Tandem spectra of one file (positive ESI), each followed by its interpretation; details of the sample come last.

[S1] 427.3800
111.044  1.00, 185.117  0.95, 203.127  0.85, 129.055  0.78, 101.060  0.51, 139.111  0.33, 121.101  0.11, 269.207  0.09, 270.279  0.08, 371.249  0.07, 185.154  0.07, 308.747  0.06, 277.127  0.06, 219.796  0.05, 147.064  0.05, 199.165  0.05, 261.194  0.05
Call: Low-mass fragments fit 139.111 C9H15O+, 129.055 C6H9O3+, 121.101 C9H13+, 111.044 C6H7O2+, 101.060 C5H9O2+. It comes off at 32.6 min.

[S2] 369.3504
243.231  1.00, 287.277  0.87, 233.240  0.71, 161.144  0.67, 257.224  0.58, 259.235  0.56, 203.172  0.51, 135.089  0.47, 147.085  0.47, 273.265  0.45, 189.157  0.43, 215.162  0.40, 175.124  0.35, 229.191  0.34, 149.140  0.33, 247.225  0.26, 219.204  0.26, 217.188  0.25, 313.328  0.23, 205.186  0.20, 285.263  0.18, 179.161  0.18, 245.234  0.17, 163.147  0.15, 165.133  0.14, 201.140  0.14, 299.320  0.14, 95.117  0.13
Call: Ion formula probably C27H45+. A better scan would help confirm this. Much of the strong signal is not assigned to this ion. It comes off at 40.1 min.

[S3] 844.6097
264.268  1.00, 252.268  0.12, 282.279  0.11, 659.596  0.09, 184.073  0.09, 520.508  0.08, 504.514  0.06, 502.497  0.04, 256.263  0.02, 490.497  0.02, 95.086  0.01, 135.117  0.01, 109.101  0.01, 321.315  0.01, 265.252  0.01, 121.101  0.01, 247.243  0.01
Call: Ion formula probably C46H86NO12+. This ion alone may not settle the call. Estimated probability 0.52. It comes off at 33.4 min.
Fragment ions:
252.268 C17H34N+
264.268 C18H34N+
282.279 C18H36NO+
504.514 C34H66NO+
520.508 C34H66NO2+
659.596 C43H79O4+

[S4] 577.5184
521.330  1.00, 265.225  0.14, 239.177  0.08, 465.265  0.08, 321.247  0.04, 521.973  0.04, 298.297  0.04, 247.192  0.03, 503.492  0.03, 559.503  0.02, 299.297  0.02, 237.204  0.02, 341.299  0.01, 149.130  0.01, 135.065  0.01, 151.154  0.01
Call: Ion formula probably C37H69O4+. A better scan would help confirm this. Much of the strong signal is not assigned to this ion. It comes off at 35.4 min.

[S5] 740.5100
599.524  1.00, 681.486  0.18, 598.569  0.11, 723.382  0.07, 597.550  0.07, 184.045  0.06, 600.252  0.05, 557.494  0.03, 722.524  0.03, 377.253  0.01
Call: Ion formula probably C41H73NO8P+. What was isolated is the M+2 isotope of that ion. It comes off at 34.9 min.

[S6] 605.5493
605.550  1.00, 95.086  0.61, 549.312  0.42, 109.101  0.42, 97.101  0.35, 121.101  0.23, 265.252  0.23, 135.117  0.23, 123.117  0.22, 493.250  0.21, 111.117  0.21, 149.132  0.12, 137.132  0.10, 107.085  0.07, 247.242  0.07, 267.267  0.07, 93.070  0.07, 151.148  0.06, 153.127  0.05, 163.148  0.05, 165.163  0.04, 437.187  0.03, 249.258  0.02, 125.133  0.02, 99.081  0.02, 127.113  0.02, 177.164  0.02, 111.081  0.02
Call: Ion formula probably C39H73O4+. Estimated probability 0.59. It comes off at 33.5 min.
Fragment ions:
93.070 C7H9+
95.086 C7H11+
97.101 C7H13+
107.085 C8H11+
109.101 C8H13+
111.117 C8H15+
121.101 C9H13+
123.117 C9H15+
135.117 C10H15+
137.132 C10H17+
149.132 C11H17+
151.148 C11H19+
153.127 C10H17O+
163.148 C12H19+
165.163 C12H21+
247.242 C18H31+
265.252 C18H33O+
267.267 C18H35O+
605.550 C39H73O4+ precursor

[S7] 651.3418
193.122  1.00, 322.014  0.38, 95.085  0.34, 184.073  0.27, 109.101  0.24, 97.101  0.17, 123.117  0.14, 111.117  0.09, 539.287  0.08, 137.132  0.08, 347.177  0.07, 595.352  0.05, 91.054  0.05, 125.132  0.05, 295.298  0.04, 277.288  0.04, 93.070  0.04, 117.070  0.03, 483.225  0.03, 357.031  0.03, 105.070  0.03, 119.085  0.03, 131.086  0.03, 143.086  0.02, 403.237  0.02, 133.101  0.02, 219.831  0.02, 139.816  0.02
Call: Candidate ion formulas, none certain: C40H47N2O6+ (score 0.13, explains 96%). Low-mass fragments fit 137.132 C10H17+, 123.117 C9H15+, 111.117 C8H15+, 109.101 C8H13+, 97.101 C7H13+, 95.085 C7H11+, 91.054 C7H7+. It comes off at 35.9 min.

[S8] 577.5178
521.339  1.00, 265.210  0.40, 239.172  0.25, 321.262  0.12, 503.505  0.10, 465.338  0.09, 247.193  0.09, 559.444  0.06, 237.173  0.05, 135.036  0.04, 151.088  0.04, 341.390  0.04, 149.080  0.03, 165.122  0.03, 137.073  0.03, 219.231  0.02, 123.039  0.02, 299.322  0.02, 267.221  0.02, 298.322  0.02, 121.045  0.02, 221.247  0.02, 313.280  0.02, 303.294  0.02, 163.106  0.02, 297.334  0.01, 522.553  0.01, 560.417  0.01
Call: Composition C37H69O4+; not identified further. A better scan would help confirm this. Much of the strong signal is not assigned to this ion. It comes off at 34.3 min.

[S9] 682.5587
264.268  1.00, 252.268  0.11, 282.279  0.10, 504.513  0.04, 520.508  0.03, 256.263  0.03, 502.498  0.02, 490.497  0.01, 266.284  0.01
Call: Likely the lipid HexCer 34:1;O2 (C40H77NO8, [M+H-H2O]+). Estimated probability 0.81. It comes off at 38.4 min.
Fragment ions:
252.268 C17H34N+
264.268 C18H34N+
282.279 C18H36NO+
504.513 C34H66NO+

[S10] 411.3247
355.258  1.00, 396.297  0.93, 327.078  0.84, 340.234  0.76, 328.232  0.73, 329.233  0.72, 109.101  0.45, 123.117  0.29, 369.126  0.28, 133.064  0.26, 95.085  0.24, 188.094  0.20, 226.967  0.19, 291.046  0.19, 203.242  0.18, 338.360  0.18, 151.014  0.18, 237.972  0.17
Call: Ion formula probably C28H43O2+. A better scan would help confirm this. It comes off at 35.2 min.

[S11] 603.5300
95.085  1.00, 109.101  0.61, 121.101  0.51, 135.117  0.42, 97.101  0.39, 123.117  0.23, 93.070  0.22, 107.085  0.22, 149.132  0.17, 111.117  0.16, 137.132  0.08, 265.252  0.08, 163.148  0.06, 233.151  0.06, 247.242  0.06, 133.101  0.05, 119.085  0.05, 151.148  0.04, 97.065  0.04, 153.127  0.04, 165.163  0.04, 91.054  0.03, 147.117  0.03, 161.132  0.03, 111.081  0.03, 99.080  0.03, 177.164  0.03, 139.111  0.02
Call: Ion C39H71O4+, likely [M+H-H2O]+ of C39H72O5; structure open. Likely class: Glycerolipids. Estimated probability 0.89. It comes off at 34.8 min.
Fragment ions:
93.070 C7H9+
95.085 C7H11+
97.065 C6H9O+
97.101 C7H13+
107.085 C8H11+
109.101 C8H13+
111.117 C8H15+
119.085 C9H11+
121.101 C9H13+
123.117 C9H15+
133.101 C10H13+
135.117 C10H15+
137.132 C10H17+
149.132 C11H17+
151.148 C11H19+
153.127 C10H17O+
163.148 C12H19+
247.242 C18H31+
265.252 C18H33O+

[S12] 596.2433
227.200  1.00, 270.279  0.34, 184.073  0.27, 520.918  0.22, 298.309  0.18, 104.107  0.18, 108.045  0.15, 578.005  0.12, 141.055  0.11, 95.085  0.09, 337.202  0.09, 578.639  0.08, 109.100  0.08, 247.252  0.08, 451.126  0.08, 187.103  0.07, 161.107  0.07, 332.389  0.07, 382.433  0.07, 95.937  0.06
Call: Low-mass fragments fit 161.107 C10H13N2+, 141.055 C7H9O3+, 108.045 C6H6NO+, 104.107 C5H14NO+, 95.085 C7H11+. It comes off at 32.9 min.

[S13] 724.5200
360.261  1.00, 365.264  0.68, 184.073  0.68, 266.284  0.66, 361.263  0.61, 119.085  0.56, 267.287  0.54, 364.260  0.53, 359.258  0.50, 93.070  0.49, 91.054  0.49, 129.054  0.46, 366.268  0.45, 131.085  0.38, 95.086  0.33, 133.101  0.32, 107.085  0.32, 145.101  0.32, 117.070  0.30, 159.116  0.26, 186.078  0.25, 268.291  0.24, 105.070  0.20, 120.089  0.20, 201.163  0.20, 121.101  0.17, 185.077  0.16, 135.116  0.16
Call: Low-mass fragments fit 159.116 C12H15+, 145.101 C11H13+, 135.116 C10H15+, 133.101 C10H13+, 131.085 C10H11+, 129.054 C6H9O3+, 121.101 C9H13+, 119.085 C9H11+, 117.070 C9H9+, 107.085 C8H11+, 105.070 C8H9+, 95.086 C7H11+, 93.070 C7H9+, 91.054 C7H7+. It comes off at 39.0 min.

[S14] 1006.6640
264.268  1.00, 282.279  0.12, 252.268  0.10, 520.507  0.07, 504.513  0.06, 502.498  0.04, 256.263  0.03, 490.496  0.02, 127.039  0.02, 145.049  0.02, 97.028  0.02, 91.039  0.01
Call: [M+H-H2O]+ of C52H97NO18; a weak lead is iGb3Cer d18:1/16:0, CCCCCCCCCCCCCC=CC(O)C(COC1OC(CO)C(OC2OC(CO)C(O)C(OC3OC(CO)C(O)C(O)C3O)C2O)C(O)C1O)NC(=O)CCCCCCCCCCCCCCC or something close to it. Estimated probability 0.53. It comes off at 35.6 min.
Ranked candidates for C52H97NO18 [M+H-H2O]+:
CCCCCCCCCCCCCC=CC(O)C(COC1OC(CO)C(OC2OC(CO)C(OC3OC(CO)C(O)C(O)C3O)C(O)C2O)C(O)C1O)NC(=O)CCCCCCCCCCCCCCC, p=0.24
iGb3Cer d18:1/16:0, CCCCCCCCCCCCCC=CC(O)C(COC1OC(CO)C(OC2OC(CO)C(O)C(OC3OC(CO)C(O)C(O)C3O)C2O)C(O)C1O)NC(=O)CCCCCCCCCCCCCCC, p=0.06
CCCCCCCCCCCCCC=CC(O)C(COC1OC(COC2OC(COC3OC(CO)C(O)C(O)C3O)C(O)C(O)C2O)C(O)C(O)C1O)NC(=O)CCCCCCCCCCCCCCC, p=0.04
something else, p=0.66
Fragment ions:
252.268 C17H34N+
264.268 C18H34N+
282.279 C18H36NO+
504.513 C34H66NO+

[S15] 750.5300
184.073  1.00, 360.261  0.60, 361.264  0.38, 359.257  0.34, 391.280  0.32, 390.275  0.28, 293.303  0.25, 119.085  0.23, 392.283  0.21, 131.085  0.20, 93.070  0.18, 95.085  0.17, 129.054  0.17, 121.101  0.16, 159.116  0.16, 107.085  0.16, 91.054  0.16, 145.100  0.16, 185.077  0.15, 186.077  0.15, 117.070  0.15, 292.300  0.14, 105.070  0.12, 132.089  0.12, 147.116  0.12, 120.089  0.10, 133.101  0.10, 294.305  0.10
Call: Low-mass fragments fit 159.116 C12H15+, 147.116 C11H15+, 145.100 C11H13+, 133.101 C10H13+, 131.085 C10H11+, 129.054 C6H9O3+, 121.101 C9H13+, 119.085 C9H11+, 117.070 C9H9+, 107.085 C8H11+, 105.070 C8H9+, 95.085 C7H11+, 93.070 C7H9+, 91.054 C7H7+. It comes off at 39.5 min.

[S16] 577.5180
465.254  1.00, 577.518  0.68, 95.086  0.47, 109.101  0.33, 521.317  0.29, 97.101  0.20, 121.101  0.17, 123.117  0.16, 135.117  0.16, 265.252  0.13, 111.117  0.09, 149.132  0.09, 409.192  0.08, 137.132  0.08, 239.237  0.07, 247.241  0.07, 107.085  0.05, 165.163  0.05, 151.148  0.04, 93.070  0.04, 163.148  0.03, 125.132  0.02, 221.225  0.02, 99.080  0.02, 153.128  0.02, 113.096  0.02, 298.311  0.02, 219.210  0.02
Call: Ion formula probably C37H69O4+. Estimated probability 0.80. It comes off at 33.2 min.
Fragment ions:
95.086 C7H11+
97.101 C7H13+
107.085 C8H11+
109.101 C8H13+
111.117 C8H15+
121.101 C9H13+
123.117 C9H15+
135.117 C10H15+
137.132 C10H17+
149.132 C11H17+
151.148 C11H19+
165.163 C12H21+
239.237 C16H31O+
247.241 C18H31+
265.252 C18H33O+
577.518 C37H69O4+ precursor

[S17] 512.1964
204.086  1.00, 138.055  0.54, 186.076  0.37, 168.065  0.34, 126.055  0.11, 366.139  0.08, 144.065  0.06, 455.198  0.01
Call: [M+H-H2O]+ of C20H35NO15; a weak lead is globo-H, CC(=O)NC1C(O)OC(CO)C(O)C1OC1OC(CO)C(O)C(O)C1OC1OC(C)C(O)C(O)C1O or something close to it. Likely class: Organooxygen compounds. Estimated probability 0.52. It comes off at 33.5 min.
Ranked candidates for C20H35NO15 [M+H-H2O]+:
globo-H, CC(=O)NC1C(O)OC(CO)C(O)C1OC1OC(CO)C(O)C(O)C1OC1OC(C)C(O)C(O)C1O, p=0.27
Glycan Le-X Trisaccharide, CC(=O)NC1C(O)OC(CO)C(OC2OC(CO)C(O)C(O)C2O)C1OC1OC(C)C(O)C(O)C1O, p=0.08
Glycan Le-A Trisaccharide, CC(=O)NC1C(O)OC(CO)C(OC2OC(C)C(O)C(O)C2O)C1OC1OC(CO)C(O)C(O)C1O, p=0.06
something else, p=0.59
Fragment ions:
126.055 C6H8NO2+
138.055 C7H8NO2+
144.065 C6H10NO3+
168.065 C8H10NO3+
186.076 C8H12NO4+
204.086 C8H14NO5+
366.139 C14H24NO10+

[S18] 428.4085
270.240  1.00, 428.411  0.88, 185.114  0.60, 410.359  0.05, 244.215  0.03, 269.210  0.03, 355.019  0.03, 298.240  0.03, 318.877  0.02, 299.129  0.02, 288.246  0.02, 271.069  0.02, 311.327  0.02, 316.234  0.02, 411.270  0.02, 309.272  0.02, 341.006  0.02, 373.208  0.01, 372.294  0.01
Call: Ion formula probably C26H54NO3+. A better scan would help confirm this. Much of the strong signal is not assigned to this ion. It comes off at 33.7 min.

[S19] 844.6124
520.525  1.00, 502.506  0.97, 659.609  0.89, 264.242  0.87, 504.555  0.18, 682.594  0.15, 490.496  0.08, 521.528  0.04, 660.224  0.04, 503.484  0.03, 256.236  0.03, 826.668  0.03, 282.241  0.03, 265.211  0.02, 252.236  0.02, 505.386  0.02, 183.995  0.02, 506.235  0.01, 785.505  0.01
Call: Composition C46H86NO12+; not identified further. A better scan would help confirm this. It comes off at 36.5 min.

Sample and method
Species: Homo sapiens
Acquired on: LTQ Orbitrap Velos
Preparation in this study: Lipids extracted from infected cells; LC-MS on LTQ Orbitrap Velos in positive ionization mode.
Time: 60 h post-infection
Method: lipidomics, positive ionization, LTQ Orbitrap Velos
Strain: 2B4
Dose: MOI 5
Material: cells
Treatment: icSARS-CoV infection
Data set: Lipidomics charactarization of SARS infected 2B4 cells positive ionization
